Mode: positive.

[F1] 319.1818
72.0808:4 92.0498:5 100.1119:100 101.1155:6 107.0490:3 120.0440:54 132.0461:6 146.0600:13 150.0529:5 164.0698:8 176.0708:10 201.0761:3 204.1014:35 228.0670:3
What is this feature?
Tentative composition C18H25N2O3+. What was isolated is the M+2 isotope of that ion. (p = 0.54). Elutes at 5.0 min.

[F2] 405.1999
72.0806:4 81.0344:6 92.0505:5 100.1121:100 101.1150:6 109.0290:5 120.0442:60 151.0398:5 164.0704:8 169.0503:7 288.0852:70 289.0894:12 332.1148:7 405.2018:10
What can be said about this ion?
Tentative composition C21H29N2O6+. (p = 0.51). Elutes at 5.0 min.
Peak assignments: 72.0806 = C4H10N+ | 100.1121 = C6H14N+ | 109.0290 = C6H5O2+ | 164.0704 = C9H10NO2+ | 288.0852 = C15H14NO5+ | 405.2018 = C21H29N2O6+ precursor

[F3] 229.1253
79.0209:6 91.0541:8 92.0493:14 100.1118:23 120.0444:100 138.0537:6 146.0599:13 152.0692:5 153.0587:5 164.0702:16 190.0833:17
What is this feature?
No formula scored well. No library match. Elutes at 5.0 min.

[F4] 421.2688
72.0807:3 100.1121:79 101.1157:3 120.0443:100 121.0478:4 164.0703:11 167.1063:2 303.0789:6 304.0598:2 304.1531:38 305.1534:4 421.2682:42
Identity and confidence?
Low-mass fragments fit 100.1121 C6H14N+. Ranked ion formulas (unconfirmed): C23H37N2O5+ (score 0.16, explains 76%). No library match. Elutes at 5.1 min.

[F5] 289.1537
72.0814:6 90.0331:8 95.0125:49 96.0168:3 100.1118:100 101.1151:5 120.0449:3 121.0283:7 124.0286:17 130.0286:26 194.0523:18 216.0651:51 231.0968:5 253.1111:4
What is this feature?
Ranked ion formulas (unconfirmed): C16H21N2O3+ (score 0.61, explains 68%). Top candidate: [M+H]+ of C16H20N2O3. If C16H21N2O3+: main product ions: 216.0651 C12H10NO3+, 121.0283 C7H5O2+, 100.1118 C6H14N+, 95.0125 C5H3O2+, 90.0331 C6H4N+, 72.0814 C4H10N+. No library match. Elutes at 5.1 min.

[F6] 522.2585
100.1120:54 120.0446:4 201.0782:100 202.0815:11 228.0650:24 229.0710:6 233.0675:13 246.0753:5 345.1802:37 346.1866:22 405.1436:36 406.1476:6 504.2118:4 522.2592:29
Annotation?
Low-mass fragments fit 100.1120 C6H14N+. Ranked ion formulas (unconfirmed): C27H41NO7P+ (score 0.22, explains 91%). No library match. Elutes at 5.1 min.

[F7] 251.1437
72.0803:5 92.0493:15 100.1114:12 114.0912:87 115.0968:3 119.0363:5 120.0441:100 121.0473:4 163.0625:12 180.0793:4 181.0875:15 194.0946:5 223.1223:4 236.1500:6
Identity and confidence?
Low-mass fragments fit 100.1114 C6H14N+. No formula scored well. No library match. Elutes at 5.2 min.

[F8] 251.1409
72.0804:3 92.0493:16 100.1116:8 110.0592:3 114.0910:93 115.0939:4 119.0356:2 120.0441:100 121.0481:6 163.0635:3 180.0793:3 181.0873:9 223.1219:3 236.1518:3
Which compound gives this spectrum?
Low-mass fragments fit 100.1116 C6H14N+. Ranked ion formulas (unconfirmed): C10H23N2O3S+ (score 0.24, explains 78%). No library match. Elutes at 5.2 min.

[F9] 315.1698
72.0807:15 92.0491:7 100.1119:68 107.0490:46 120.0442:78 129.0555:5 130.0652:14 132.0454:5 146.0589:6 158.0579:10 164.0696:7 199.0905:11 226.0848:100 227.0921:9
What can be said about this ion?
Low-mass fragments fit 130.0652 C9H8N+, 100.1119 C6H14N+, 92.0491 C6H6N+, 72.0807 C4H10N+. Ranked ion formulas (unconfirmed): C18H23N2O3+ (score 0.48, explains 88%). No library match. Elutes at 5.2 min.

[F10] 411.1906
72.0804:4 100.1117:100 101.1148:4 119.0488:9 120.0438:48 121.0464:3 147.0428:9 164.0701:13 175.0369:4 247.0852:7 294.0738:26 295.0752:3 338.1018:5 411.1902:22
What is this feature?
Tentatively CCN(CC)CCOC(=O)c1ccc(NC(=O)C2Cc3ccccc3OC2=O)cc1 or a related isomer (C23H26N2O5, [M+H]+). Likely class: Benzene and substituted derivatives. (p = 0.51). Elutes at 5.2 min.
Structure candidates for C23H26N2O5 [M+H]+, most likely first: CCN(CC)CCOC(=O)c1ccc(NC(=O)C2Cc3ccccc3OC2=O)cc1 0.41 | CCN(CC)CCOC(=O)c1ccc(NC(=O)C=Cc2ccc3c(c2)OCO3)cc1 0.06 | something else 0.53
Peak assignments: 100.1117 = C6H14N+ | 119.0488 = C8H7O+ | 147.0428 = C9H7O2+ | 164.0701 = C9H10NO2+ | 175.0369 = C10H7O3+ | 247.0852 = C16H11N2O+ | 294.0738 = C17H12NO4+ | 338.1018 = C19H16NO5+ (C4H11N lost) | 411.1902 = C23H27N2O5+ precursor

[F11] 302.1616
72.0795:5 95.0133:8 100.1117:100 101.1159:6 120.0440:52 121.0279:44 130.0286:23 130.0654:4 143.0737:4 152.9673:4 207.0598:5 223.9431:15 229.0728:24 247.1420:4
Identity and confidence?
Low-mass fragments fit 100.1117 C6H14N+, 95.0133 C5H3O2+. No formula scored well. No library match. Elutes at 5.2 min.

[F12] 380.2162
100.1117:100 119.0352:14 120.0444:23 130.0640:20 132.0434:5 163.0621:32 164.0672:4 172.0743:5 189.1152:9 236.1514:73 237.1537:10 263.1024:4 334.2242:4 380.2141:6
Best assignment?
Low-mass fragments fit 130.0640 C9H8N+, 100.1117 C6H14N+. Often a marker: 130.0640 (indole methylene); isomers are possible. Ranked ion formulas (unconfirmed): C19H30N3O5+ (score 0.15, explains 90%). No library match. Elutes at 5.2 min.

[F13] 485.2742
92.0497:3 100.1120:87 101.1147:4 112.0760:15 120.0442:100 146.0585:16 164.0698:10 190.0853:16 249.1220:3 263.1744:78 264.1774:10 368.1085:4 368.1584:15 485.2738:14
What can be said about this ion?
Low-mass fragments fit 112.0760 C6H10NO+, 100.1120 C6H14N+. No formula scored well. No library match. Elutes at 5.3 min.

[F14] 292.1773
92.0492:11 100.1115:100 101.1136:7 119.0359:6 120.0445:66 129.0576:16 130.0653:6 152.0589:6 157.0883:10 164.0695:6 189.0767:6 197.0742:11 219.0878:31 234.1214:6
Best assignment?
Low-mass fragments fit 130.0653 C9H8N+, 100.1115 C6H14N+, 92.0492 C6H6N+. No formula scored well. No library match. Elutes at 5.3 min.

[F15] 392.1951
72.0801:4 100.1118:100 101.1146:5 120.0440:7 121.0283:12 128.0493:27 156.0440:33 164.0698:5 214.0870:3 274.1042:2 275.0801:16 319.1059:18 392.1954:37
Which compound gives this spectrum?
Tentatively 2-(diethylamino)ethyl 4-(quinoline-2-carbonylamino)benzoate, CCN(CC)CCOC(=O)c1ccc(NC(=O)c2ccc3ccccc3n2)cc1 or a related isomer (C23H25N3O3, [M+H]+). Likely class: Benzene and substituted derivatives. (p = 0.50). Elutes at 5.3 min.
Structure candidates for C23H25N3O3 [M+H]+, most likely first: 2-(diethylamino)ethyl 4-(quinoline-2-carbonylamino)benzoate, CCN(CC)CCOC(=O)c1ccc(NC(=O)c2ccc3ccccc3n2)cc1 0.10 | something else 0.90
Peak assignments: 100.1118 = C6H14N+ | 121.0283 = C7H5O2+ | 128.0493 = C9H6N+ | 156.0440 = C10H6NO+ | 164.0698 = C9H10NO2+ | 275.0801 = C17H11N2O2+ | 319.1059 = C19H15N2O3+ (C4H11N lost) | 392.1954 = C23H26N3O3+ precursor

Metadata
Acquired on: ESI-qQTOF Impact II
Study design: Streptomyces sp. BRA-346 was cultured in A1 medium with or without chemical elicitors to induce epoxyketone peptide production. Crude ethyl acetate extracts and 50% methanol C8 fractions were compared by UPLC-MS/MS and molecular networking.
Run type: medium control
Medium: A1 medium
Data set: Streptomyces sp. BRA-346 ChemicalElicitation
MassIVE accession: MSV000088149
